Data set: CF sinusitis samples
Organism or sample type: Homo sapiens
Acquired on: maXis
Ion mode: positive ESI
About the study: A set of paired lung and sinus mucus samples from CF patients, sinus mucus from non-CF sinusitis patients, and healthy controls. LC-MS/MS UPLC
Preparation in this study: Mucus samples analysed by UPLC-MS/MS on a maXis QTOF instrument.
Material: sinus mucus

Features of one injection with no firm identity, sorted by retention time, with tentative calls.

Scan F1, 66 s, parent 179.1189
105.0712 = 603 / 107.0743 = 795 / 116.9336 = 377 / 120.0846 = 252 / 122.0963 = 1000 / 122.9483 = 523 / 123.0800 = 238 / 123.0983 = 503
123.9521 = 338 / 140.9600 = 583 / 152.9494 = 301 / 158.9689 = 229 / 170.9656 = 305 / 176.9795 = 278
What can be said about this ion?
Ion formula probably C10H15N2O+. Some main peaks are unassigned, so the spectrum may be mixed.

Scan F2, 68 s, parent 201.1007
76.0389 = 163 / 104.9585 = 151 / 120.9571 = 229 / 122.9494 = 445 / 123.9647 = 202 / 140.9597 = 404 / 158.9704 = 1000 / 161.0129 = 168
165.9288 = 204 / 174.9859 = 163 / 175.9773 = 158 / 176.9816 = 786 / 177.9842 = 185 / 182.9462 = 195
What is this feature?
Ion formula probably C10H14N2NaO+. Another ion of the same compound would help confirm this. Some main peaks are unassigned, so the spectrum may be mixed.

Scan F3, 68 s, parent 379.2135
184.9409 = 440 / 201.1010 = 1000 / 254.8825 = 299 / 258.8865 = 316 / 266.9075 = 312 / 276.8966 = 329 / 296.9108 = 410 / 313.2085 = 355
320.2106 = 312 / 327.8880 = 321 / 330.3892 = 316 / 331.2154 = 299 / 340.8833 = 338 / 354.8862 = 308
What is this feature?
Ion formula probably C20H28N4NaO2+. Another ion of the same compound would help confirm this. Some main peaks are unassigned, so the spectrum may be mixed.

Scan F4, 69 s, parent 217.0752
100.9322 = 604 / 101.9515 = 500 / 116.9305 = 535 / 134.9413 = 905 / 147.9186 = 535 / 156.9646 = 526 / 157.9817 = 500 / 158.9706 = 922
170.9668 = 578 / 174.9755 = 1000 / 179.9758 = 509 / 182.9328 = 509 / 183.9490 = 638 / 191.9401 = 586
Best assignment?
Ion formula probably C10H14KN2O+. Another ion of the same compound would help confirm this. Some main peaks are unassigned, so the spectrum may be mixed.

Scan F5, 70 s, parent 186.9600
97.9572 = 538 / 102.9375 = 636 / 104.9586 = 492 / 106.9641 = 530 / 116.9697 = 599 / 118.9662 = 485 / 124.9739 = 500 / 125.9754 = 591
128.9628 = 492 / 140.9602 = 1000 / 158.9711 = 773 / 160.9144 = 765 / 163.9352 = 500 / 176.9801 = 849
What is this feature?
Likely inorganic or metal-containing ion.

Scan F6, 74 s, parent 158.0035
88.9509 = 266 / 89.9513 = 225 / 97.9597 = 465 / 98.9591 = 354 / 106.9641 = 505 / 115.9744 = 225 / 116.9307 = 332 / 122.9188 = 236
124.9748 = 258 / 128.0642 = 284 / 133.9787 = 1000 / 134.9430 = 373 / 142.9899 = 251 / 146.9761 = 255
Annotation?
Likely inorganic or metal-containing ion.

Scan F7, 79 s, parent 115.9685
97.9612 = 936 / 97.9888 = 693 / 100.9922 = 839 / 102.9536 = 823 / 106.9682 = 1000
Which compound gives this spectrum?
Likely inorganic or metal-containing ion.

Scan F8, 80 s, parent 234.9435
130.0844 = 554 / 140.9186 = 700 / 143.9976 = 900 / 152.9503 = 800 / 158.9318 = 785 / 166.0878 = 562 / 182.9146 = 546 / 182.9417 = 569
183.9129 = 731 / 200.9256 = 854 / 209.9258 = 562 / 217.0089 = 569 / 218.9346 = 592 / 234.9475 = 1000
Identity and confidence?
Likely inorganic or metal-containing ion.

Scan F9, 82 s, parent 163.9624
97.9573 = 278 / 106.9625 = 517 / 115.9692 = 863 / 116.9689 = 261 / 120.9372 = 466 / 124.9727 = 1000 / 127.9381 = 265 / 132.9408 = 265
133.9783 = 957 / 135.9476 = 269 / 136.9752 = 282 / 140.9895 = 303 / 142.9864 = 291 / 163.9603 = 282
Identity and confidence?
Likely inorganic or metal-containing ion.

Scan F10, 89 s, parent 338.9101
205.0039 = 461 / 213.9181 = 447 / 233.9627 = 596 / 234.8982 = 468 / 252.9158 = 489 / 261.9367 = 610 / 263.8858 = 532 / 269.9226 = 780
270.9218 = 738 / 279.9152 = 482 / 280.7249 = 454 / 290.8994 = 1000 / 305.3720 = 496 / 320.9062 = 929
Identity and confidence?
Likely inorganic or metal-containing ion.

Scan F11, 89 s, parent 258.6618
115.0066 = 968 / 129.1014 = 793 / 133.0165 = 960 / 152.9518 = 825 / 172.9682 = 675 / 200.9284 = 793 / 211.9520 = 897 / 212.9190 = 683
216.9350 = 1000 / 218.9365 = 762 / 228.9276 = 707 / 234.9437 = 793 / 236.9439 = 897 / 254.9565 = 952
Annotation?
Likely inorganic or metal-containing ion.

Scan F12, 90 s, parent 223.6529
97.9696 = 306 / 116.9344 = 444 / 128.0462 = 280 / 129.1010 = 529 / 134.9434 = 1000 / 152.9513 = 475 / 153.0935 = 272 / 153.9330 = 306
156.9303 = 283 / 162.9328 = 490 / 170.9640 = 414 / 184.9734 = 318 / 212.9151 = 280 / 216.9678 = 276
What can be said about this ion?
Likely inorganic or metal-containing ion.

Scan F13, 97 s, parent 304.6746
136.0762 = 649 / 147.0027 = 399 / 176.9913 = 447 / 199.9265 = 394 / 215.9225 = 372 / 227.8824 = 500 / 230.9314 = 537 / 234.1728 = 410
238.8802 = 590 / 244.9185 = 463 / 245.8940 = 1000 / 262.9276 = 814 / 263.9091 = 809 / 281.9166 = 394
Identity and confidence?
Likely inorganic or metal-containing ion.

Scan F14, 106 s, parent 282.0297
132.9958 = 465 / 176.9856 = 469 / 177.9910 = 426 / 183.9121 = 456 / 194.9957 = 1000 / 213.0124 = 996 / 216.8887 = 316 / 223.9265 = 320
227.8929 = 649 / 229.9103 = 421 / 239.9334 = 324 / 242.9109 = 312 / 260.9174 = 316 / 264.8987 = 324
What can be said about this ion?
Likely inorganic or metal-containing ion.

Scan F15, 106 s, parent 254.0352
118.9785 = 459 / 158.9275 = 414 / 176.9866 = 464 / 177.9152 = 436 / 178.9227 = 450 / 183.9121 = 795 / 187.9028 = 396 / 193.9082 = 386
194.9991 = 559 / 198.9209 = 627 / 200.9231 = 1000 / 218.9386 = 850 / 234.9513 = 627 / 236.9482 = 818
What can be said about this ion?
Likely inorganic or metal-containing ion.

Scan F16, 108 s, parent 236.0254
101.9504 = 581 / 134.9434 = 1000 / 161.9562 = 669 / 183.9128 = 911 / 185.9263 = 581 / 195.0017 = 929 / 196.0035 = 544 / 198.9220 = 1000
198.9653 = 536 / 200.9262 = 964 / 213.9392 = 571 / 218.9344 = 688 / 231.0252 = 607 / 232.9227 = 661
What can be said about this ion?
Likely inorganic or metal-containing ion.

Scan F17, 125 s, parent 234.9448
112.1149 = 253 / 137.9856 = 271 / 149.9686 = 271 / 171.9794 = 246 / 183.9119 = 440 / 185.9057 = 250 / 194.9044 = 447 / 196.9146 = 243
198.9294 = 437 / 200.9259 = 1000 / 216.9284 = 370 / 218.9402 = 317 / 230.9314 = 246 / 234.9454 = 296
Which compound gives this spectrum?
Likely inorganic or metal-containing ion.

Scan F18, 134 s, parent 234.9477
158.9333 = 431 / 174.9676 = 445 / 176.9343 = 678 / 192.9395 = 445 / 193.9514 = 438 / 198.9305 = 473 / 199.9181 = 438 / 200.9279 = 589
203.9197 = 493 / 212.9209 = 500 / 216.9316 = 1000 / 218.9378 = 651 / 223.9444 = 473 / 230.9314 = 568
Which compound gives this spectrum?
Likely inorganic or metal-containing ion.

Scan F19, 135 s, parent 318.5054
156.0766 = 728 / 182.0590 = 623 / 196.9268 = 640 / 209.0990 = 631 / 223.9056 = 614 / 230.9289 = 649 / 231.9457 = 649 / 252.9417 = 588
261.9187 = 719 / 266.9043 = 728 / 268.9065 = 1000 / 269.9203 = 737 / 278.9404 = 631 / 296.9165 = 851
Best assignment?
Likely inorganic or metal-containing ion.

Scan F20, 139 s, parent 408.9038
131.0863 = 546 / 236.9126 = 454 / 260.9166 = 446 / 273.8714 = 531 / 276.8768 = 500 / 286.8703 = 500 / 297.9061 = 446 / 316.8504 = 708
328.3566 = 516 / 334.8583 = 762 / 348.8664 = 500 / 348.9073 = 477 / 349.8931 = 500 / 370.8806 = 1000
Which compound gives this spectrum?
Likely inorganic or metal-containing ion.

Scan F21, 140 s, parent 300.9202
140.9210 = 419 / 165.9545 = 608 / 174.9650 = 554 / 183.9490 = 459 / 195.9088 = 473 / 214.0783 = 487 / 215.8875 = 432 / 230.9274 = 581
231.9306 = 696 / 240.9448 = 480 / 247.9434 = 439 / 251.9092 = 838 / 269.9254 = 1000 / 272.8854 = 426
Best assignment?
Likely inorganic or metal-containing ion.

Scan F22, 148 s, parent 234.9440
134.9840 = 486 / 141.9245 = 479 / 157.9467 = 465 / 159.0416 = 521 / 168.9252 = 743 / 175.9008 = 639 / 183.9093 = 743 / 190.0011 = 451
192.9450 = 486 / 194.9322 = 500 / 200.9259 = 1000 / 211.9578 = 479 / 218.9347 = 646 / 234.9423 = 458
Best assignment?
Likely inorganic or metal-containing ion.

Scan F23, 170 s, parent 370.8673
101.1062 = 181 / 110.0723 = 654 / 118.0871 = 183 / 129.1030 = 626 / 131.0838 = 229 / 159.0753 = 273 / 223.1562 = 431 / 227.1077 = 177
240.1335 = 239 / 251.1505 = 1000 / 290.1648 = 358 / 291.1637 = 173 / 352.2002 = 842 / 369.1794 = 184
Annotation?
No annotation.

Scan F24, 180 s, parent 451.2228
110.0700 = 118 / 120.0808 = 318 <C8H10N+> / 129.1020 = 163 <C6H13N2O+> / 162.0937 = 109 / 207.1144 = 380 <C11H15N2O2+> / 209.1026 = 118 <C8H17O6+> / 217.1194 = 1000 <C9H17N2O4+> / 218.1274 = 113
249.1451 = 114 <C10H21N2O5+> / 264.1283 = 108 / 302.1566 = 120 / 341.2325 = 118 / 348.1567 = 112 <C17H22N3O5+> / 352.1490 = 147
Annotation?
Ion formula probably C21H31N4O7+.

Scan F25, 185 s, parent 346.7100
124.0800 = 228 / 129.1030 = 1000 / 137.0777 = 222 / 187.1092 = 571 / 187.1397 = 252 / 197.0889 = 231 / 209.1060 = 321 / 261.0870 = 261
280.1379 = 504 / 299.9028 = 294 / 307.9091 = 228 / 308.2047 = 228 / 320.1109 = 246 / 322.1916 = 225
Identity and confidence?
Unknown.

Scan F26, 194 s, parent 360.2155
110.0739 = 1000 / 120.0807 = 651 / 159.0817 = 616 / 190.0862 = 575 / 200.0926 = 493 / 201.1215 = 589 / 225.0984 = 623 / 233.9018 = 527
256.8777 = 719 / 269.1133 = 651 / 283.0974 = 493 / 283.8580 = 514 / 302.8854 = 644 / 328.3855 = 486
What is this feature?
Ion formula probably C16H30N3O6+. The call may need more than this one scan. Some main peaks are unassigned, so the spectrum may be mixed.

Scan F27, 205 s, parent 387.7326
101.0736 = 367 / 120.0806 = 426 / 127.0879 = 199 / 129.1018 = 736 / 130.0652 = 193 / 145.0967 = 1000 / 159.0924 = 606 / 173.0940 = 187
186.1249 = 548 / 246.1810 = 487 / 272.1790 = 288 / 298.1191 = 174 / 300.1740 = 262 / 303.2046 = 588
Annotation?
No annotation.

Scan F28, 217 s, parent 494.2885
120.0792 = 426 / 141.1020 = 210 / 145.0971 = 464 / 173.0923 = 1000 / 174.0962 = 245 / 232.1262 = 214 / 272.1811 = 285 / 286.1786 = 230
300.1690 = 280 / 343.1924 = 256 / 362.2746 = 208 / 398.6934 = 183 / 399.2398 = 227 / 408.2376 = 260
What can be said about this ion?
No confident match or formula.

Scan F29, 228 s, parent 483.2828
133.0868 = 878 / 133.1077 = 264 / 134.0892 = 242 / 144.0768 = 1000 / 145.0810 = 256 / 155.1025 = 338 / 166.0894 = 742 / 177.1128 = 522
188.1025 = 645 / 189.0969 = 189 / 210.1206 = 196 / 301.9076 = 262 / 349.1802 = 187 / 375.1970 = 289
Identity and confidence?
No annotation.
